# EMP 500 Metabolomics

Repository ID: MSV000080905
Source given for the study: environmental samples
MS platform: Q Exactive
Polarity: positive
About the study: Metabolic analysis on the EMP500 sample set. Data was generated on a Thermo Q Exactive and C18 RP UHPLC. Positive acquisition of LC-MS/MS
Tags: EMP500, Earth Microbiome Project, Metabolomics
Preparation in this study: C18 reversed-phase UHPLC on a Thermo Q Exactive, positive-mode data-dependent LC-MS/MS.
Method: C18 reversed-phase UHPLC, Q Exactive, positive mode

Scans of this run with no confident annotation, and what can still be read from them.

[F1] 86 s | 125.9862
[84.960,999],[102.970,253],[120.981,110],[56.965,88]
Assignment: Probably not a sample metabolite as such: calcium adduct ion, CaC3H4NO2+.

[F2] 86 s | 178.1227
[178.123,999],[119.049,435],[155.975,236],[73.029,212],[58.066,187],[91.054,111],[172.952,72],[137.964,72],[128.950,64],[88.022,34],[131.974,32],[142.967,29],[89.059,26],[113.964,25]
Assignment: Tentatively trimethyl(phenacyl)azanium, C[N+](C)(C)CC(=O)c1ccccc1 (C11H16NO, [M]+).
Peak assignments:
- 58.066: C3H8N+
- 91.054: C7H7+ (C4H9NO lost)
- 119.049: C8H7O+ (C3H9N lost)
- 178.123: C11H16NO+ (precursor)
Structure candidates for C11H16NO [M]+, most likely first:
- trimethyl(phenacyl)azanium, C[N+](C)(C)CC(=O)c1ccccc1 (0.56)
- not listed (0.44)

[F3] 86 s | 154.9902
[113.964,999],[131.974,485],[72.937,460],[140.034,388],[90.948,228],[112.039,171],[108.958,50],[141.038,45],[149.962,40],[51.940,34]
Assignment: Reads as inorganic or metal-containing ion.

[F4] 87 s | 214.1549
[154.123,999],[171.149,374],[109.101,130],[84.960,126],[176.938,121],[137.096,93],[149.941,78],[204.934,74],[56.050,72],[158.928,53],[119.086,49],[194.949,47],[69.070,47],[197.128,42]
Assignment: Best ion formula, uncertain: C10H20N3O2+.
Peak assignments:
- 56.050: C3H6N+
- 69.070: C5H9+
- 109.101: C8H13+
- 119.086: C9H11+ (CH9N3O2 lost)
- 137.096: C9H13O+ (CH7N3O lost)
- 154.123: C9H16NO+ (CH4N2O lost)
- 171.149: C9H19N2O+ (HNCO lost)
- 197.128: C10H17N2O2+ (NH3 lost)
Structure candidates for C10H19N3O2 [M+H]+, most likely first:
- 2-[1-(aminomethyl)cyclohexyl]-N-carbamoylacetamide, NCC1(CC(=O)NC(N)=O)CCCCC1 (0.12)
- 6-[(4S,5R)-5-methyl-2-oxoimidazolidin-4-yl]hexanamide, CC1NC(=O)NC1CCCCCC(N)=O (0.07)
- not listed (0.81)

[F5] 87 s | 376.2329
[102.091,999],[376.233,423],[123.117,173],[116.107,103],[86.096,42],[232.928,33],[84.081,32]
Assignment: Best ion formula, uncertain: C18H34NO7+.
Peak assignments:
- 86.096: C5H12N+
- 102.091: C5H12NO+
- 116.107: C6H14NO+
- 123.117: C9H15+
- 376.233: C18H34NO7+ (precursor)

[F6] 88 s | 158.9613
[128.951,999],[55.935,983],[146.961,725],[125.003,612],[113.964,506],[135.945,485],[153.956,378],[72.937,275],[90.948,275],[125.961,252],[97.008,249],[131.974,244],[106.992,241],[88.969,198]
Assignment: Reads as inorganic or metal-containing ion.

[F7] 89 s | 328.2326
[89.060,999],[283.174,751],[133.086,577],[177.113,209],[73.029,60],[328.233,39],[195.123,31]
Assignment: Tentatively CCOCCOCCOCCOCCOCCOCCO (C14H30O7, [M+NH4]+). Class: Organooxygen compounds.
Peak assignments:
- 73.029: C3H5O2+
- 89.060: C4H9O2+
- 133.086: C6H13O3+
- 177.113: C8H17O4+
- 283.174: C12H27O7+ (C2H7N lost)
- 328.233: C14H34NO7+ (precursor)
Structure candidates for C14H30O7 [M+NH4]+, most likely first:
- CCOCCOCCOCCOCCOCCOCCO (0.63)
- not listed (0.37)

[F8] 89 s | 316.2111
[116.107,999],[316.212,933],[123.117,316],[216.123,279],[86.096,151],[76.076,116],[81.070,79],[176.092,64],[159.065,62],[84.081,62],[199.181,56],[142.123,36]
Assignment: Tentatively COC(=O)CCC(=O)OCCN1C(C)(C)CC(O)CC1(C)C (C16H29NO5, [M+H]+).
Peak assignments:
- 76.076: C3H10NO+
- 81.070: C6H9+
- 84.081: C5H10N+
- 86.096: C5H12N+
- 116.107: C6H14NO+
- 123.117: C9H15+
- 159.065: C7H11O4+
- 176.092: C7H14NO4+
- 216.123: C10H18NO4+
- 316.212: C16H30NO5+ (precursor)
Structure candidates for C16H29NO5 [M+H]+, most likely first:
- COC(=O)CCC(=O)OCCN1C(C)(C)CC(O)CC1(C)C (0.63)
- C=C(CC(=O)OC)OOCCN1C(C)(C)CC(O)CC1(C)C (0.07)
- COC(=O)CCC(=O)OCCN1C(C)(C)CCC(O)C1(C)C (0.03)
- not listed (0.27)

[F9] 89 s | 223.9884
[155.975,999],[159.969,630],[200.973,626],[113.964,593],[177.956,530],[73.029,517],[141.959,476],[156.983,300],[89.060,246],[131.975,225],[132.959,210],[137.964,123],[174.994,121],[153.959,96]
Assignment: Reads as inorganic or metal-containing ion.

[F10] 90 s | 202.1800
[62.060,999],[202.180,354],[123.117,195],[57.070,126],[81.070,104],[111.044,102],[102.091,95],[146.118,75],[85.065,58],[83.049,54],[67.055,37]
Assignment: Likely 4-Hydroxy-1-(2-hydroxyethyl)-2,2,6,6-tetramethylpiperidine, CC1(C)CC(O)CC(C)(C)N1CCO (C11H23NO2, [M+H]+).
Peak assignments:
- 57.070: C4H9+
- 62.060: C2H8NO+
- 81.070: C6H9+
- 83.049: C5H7O+
- 85.065: C5H9O+
- 102.091: C5H12NO+
- 123.117: C9H15+ (C2H9NO2 lost)
- 146.118: C7H16NO2+ (C4H8 lost)
- 202.180: C11H24NO2+ (precursor)
Structure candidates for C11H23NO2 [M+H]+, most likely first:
- 4-Hydroxy-1-(2-hydroxyethyl)-2,2,6,6-tetramethylpiperidine, CC1(C)CC(O)CC(C)(C)N1CCO (0.84)
- not listed (0.16)

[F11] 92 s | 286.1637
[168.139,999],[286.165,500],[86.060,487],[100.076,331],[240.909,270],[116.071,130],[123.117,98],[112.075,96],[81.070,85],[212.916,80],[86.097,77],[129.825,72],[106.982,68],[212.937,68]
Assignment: Best ion formula, uncertain: C14H24NO5+. This scan alone may not settle the call.
Peak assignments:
- 81.070: C6H9+
- 86.060: C4H8NO+
- 86.097: C5H12N+
- 100.076: C5H10NO+
- 112.075: C6H10NO+
- 116.071: C5H10NO2+
- 123.117: C9H15+
- 168.139: C10H18NO+
- 286.165: C14H24NO5+ (precursor)

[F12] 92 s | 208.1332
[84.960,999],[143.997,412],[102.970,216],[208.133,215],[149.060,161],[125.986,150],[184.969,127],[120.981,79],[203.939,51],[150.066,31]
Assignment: Best ion formula, uncertain: C12H18NO2+. Some main peaks are unassigned, so the spectrum may be mixed.

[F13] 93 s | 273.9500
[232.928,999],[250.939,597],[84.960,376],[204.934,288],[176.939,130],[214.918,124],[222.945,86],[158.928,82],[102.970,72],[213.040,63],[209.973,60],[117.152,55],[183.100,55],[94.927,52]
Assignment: Reads as inorganic or metal-containing ion.

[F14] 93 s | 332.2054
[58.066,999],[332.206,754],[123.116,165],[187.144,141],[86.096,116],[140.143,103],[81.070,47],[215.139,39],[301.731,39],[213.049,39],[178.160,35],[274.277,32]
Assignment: Best ion formula, uncertain: C16H30NO6+. This scan alone may not settle the call.
Peak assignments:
- 58.066: C3H8N+
- 81.070: C6H9+
- 86.096: C5H12N+
- 123.116: C9H15+
- 140.143: C9H18N+
- 332.206: C16H30NO6+ (precursor)

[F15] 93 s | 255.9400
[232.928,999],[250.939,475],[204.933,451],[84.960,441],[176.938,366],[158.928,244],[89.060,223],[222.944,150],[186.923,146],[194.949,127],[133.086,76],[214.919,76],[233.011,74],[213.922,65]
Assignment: Reads as inorganic or metal-containing ion.

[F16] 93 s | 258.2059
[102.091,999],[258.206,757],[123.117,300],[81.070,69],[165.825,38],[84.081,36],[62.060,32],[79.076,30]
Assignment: Ion C14H28NO3+, likely [M+H]+ of C14H27NO3; structure open.
Peak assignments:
- 81.070: C6H9+
- 102.091: C5H12NO+
- 123.117: C9H15+
- 258.206: C14H28NO3+ (precursor)
Structure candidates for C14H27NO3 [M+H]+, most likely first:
- CCC(=O)OC1CC(C)(C)N(CCO)C(C)(C)C1 (in silico) (0.06)
- CCOC(=O)C1CC(C)(C)N(CCO)C(C)(C)C1 (0.06)
- not listed (0.88)

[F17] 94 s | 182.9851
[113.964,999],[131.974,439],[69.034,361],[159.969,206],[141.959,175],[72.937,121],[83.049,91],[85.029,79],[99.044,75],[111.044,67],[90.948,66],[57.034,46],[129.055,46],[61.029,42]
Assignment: Reads as inorganic or metal-containing ion.

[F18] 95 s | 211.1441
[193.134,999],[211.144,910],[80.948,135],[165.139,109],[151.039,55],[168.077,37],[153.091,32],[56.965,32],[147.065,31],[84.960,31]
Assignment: Ion C11H19N2O2+, likely [M+H]+ of C11H18N2O2; structure open. This scan alone may not settle the call.
Peak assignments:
- 165.139: C10H17N2+ (CH2O2 lost)
- 193.134: C11H17N2O+ (H2O lost)
- 211.144: C11H19N2O2+ (precursor)
Structure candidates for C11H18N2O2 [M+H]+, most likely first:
- 8-(1H-imidazol-5-yl)octanoic acid, O=C(O)CCCCCCCc1cnc[nH]1 (0.44)
- not listed (0.56)

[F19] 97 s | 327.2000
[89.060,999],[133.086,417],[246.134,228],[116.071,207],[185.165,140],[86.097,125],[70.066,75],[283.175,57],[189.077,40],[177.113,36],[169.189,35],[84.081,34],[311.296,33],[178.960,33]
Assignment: Low-mass fragments fit 116.071 C5H10NO2+, 89.060 C4H9O2+, 86.097 C5H12N+, 70.066 C4H8N+.

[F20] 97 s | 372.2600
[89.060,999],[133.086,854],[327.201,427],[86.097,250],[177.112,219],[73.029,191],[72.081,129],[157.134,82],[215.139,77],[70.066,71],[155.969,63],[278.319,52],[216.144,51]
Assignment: Best ion formula, uncertain: C16H38NO8+. This scan alone may not settle the call.
Peak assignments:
- 70.066: C4H8N+
- 72.081: C4H10N+
- 73.029: C3H5O2+
- 86.097: C5H12N+
- 89.060: C4H9O2+
- 133.086: C6H13O3+
- 177.112: C8H17O4+
- 327.201: C14H31O8+ (C2H7N lost)

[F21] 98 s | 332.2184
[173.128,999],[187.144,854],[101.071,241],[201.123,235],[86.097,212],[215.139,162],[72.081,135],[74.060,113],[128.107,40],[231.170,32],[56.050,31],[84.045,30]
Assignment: Ion C15H30N3O5+, likely [M+H]+ of C15H29N3O5; structure open.
Peak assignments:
- 72.081: C4H10N+
- 74.060: C3H8NO+
- 86.097: C5H12N+
- 101.071: C4H9N2O+
- 128.107: C7H14NO+
- 173.128: C8H17N2O2+
- 187.144: C9H19N2O2+
- 201.123: C9H17N2O3+
- 215.139: C10H19N2O3+
Structure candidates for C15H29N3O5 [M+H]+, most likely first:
- Thr-Val-Leu, CC(C)CC(NC(=O)C(NC(=O)C(N)C(C)O)C(C)C)C(=O)O (0.20)
- Thr-Val-Ile, CCC(C)C(NC(=O)C(NC(=O)C(N)C(C)O)C(C)C)C(=O)O (0.14)
- not listed (0.66)

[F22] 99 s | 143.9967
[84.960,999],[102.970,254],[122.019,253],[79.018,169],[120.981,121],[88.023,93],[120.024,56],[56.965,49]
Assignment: Reads as inorganic or metal-containing ion. This scan alone may not settle the call.

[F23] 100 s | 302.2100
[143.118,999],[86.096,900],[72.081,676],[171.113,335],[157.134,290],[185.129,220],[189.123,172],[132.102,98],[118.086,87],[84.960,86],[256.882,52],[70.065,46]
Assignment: Low-mass fragments fit 118.086 C5H12NO2+, 86.096 C5H12N+, 72.081 C4H10N+.

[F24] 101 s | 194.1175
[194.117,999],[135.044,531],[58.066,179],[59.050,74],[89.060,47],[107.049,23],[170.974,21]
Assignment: Ion C11H16NO2+, likely [M]+ of C11H16NO2; structure open.
Peak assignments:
- 58.066: C3H8N+
- 59.050: C3H7O+
- 107.049: C7H7O+ (C4H9NO lost)
- 135.044: C8H7O2+ (C3H9N lost)
- 194.117: C11H16NO2+ (precursor)
Structure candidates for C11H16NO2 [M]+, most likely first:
- (4-carboxyphenyl)methyl-trimethylazanium, C[N+](C)(C)Cc1ccc(C(=O)O)cc1 (0.57)
- (3-carboxyphenyl)methyl-trimethylazanium, C[N+](C)(C)Cc1cccc(C(=O)O)c1 (0.06)
- not listed (0.37)

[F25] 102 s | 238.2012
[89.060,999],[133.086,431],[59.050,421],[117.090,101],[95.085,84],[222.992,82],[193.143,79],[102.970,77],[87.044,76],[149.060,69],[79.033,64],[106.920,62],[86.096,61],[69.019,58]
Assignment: Best ion formula, uncertain: C11H28NO4+. Class: Organooxygen compounds.
Peak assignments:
- 59.050: C3H7O+
- 87.044: C4H7O2+
- 89.060: C4H9O2+
- 95.085: C7H11+
- 117.090: C6H13O2+
- 193.143: C9H21O4+ (C2H7N lost)
Structure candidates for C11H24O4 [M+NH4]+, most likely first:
- 2-[2-(2-pentoxyethoxy)ethoxy]ethanol, CCCCCOCCOCCOCCO (0.06)
- 1-[2-[2-(2-methoxyethoxy)ethoxy]ethoxy]butane, CCCCOCCOCCOCCOC (0.04)
- not listed (0.90)

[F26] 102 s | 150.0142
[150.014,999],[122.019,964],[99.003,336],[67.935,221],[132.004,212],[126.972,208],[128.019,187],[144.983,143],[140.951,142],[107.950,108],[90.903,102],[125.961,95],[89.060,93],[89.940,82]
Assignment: Probably not a sample metabolite as such: magnesium adduct ion, MgC4H7O3Na+.

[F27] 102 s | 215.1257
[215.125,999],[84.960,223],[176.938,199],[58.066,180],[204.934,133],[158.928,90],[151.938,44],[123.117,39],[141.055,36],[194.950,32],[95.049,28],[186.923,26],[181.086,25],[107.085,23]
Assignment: Reads as inorganic or metal-containing ion. This scan alone may not settle the call.

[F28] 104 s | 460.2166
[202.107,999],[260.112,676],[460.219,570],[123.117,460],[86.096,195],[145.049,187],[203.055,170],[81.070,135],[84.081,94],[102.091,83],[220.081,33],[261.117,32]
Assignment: Best ion formula, uncertain: C21H34NO10+.
Peak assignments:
- 81.070: C6H9+
- 84.081: C5H10N+
- 86.096: C5H12N+
- 102.091: C5H12NO+
- 123.117: C9H15+
- 145.049: C6H9O4+
- 202.107: C9H16NO4+
- 203.055: C8H11O6+
- 260.112: C11H18NO6+
- 460.219: C21H34NO10+ (precursor)
Structure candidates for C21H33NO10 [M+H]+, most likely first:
- CC1(C)CC(OC(=O)CCC(=O)O)CC(C)(C)N1CCOC(=O)CCC(=O)OCC(=O)O (in silico) (0.11)
- not listed (0.89)

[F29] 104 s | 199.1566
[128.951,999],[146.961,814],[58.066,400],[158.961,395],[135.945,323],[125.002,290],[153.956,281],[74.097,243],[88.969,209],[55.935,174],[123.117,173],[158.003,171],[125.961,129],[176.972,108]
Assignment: Low-mass fragments fit 123.117 C9H15+, 74.097 C4H12N+, 58.066 C3H8N+.
